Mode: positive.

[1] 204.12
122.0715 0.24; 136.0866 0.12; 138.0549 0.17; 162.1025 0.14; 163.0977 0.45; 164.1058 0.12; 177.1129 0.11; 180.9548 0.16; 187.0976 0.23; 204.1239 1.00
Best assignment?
Fragments with one fitting formula: 136.0866 C7H10N3+. No formula scored well. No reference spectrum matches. Retention time: 687 s.

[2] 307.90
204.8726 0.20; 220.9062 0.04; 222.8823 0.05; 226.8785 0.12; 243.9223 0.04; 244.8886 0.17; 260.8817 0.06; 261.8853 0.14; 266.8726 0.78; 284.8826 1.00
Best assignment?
Reads as inorganic or metal-containing ion. Retention time: 719 s.

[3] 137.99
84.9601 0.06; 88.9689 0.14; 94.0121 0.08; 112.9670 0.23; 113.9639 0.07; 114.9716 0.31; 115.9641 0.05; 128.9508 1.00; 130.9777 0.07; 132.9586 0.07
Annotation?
Reads as inorganic or metal-containing ion. Retention time: 719 s.

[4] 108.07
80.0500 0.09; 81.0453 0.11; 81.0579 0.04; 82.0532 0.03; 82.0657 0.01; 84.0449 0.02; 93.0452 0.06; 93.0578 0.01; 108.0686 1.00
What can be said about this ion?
Fragments with one fitting formula: 93.0452 C5H5N2+, 81.0453 C4H5N2+, 80.0500 C5H6N+. No formula scored well. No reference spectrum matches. Retention time: 679 s.

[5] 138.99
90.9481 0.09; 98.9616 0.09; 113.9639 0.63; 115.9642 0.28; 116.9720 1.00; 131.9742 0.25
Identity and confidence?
Reads as inorganic or metal-containing ion. Retention time: 717 s.

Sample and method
Source: Homo sapiens
Mass spectrometer: Q Exactive
Study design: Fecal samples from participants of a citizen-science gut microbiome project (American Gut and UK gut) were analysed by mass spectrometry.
This injection: method: Q Exactive; material: feces
Title: AMG SeedGrant
